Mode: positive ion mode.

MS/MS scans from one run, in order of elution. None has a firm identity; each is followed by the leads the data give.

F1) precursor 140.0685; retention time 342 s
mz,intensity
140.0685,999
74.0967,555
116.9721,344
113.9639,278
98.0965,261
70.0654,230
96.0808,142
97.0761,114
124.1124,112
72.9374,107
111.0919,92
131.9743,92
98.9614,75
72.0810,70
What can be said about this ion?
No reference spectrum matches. Formula: undetermined. Small ions: 72.0810 C4H10N+, 70.0654 C4H8N+.

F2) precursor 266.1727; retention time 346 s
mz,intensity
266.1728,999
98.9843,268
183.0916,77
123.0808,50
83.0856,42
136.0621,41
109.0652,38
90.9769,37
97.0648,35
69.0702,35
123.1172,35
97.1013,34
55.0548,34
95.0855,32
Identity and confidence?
Likely formula C13H25NO3 ([M+Na]+, ion C13H25NNaO3+). Another ion of the same compound would help confirm this.
Peak assignments: 266.1728 = precursor; 123.1172 = C9H15+; 123.0808 = C8H11O+; 109.0652 = C7H9O+; 97.1013 = C7H13+; 97.0648 = C6H9O+; 95.0855 = C7H11+; 83.0856 = C6H11+; 69.0702 = C5H9+; 55.0548 = C4H7+

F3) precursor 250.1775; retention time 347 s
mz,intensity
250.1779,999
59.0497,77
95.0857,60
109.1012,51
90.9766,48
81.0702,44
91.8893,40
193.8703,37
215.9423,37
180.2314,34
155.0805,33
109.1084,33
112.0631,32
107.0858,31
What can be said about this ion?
Ion formula C13H25NNaO2+; adduct and structure open. Another ion of the same compound would help confirm this.

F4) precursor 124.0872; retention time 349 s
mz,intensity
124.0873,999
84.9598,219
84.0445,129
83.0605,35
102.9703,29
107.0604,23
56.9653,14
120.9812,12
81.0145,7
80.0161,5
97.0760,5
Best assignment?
Ion formula probably C6H10N3+. This spectrum alone may not be enough to confirm it.

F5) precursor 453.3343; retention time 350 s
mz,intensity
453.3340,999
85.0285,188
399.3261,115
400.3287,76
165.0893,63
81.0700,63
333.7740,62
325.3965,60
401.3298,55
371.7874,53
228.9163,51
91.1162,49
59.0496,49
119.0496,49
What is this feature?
Ion formula C28H46NaO3+; adduct and structure open. Another ion of the same compound would help confirm this.

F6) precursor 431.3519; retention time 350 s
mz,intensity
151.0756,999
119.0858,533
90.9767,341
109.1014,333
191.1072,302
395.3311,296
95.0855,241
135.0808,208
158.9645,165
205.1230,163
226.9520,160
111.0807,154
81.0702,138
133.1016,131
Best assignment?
Likely formula C28H46O3 ([M+H]+, ion C28H47O3+).
Peak assignments: 395.3311 = C28H43O+ (2 H2O lost); 205.1230 = C13H17O2+; 191.1072 = C12H15O2+; 151.0756 = C9H11O2+; 135.0808 = C9H11O+; 133.1016 = C10H13+; 119.0858 = C9H11+; 111.0807 = C7H11O+; 109.1014 = C8H13+; 95.0855 = C7H11+; 81.0702 = C6H9+
Possible structures for C28H46O3 [M+H]+ (probability): Cc1c(O)cc2c(c1C)OC(C)(CCCC(C)CCCC(C)CCC1OC1(C)C)CC2 (in silico): 0.05; Cc1c(O)cc2c(c1C)OC(C)(CCCC(C)CCCC(C)CCCC(C)C=O)CC2 (in silico): 0.03; Cc1cc(O)c(C)c2c1OC(C)(CCCC(C)CCCC(C)CCC1OC1(C)C)CC2 (in silico): 0.03; none of these: 0.89

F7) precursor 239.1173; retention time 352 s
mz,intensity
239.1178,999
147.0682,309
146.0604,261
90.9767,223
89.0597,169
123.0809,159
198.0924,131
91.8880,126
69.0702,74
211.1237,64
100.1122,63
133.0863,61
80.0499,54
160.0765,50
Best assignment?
Ion formula probably C15H15N2O+. This scan alone may not settle the call.
Peak assignments: 239.1178 = precursor; 211.1237 = C14H15N2+ (CO lost); 198.0924 = C13H12NO+ (C2H3N lost); 160.0765 = C10H10NO+ (C5H5N lost); 147.0682 = C9H9NO+•; 146.0604 = C9H8NO+ (C6H7N lost); 123.0809 = C8H11O+; 80.0499 = C5H6N+; 69.0702 = C5H9+

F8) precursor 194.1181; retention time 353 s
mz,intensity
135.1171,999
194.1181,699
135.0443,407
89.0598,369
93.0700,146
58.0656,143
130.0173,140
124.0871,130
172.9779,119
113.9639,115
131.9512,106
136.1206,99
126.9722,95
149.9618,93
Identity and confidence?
Ion formula probably C11H16NO2+.
Peak assignments: 194.1181 = precursor; 135.1171 = C10H15+ (CHNO2 lost); 135.0443 = C8H7O2+ (C3H9N lost); 93.0700 = C7H9+; 58.0656 = C3H8N+
Possible structures (probability): (3-carboxyphenyl)methyl-trimethylazanium, C[N+](C)(C)Cc1cccc(C(=O)O)c1 as [M]+: 0.30; (4-carboxyphenyl)methyl-trimethylazanium, C[N+](C)(C)Cc1ccc(C(=O)O)cc1 as [M]+: 0.17; 1,3-Benzodioxolylbutanamine, CCC(N)Cc1ccc2c(c1)OCO2 as [M+H]+: 0.07; none of these: 0.46
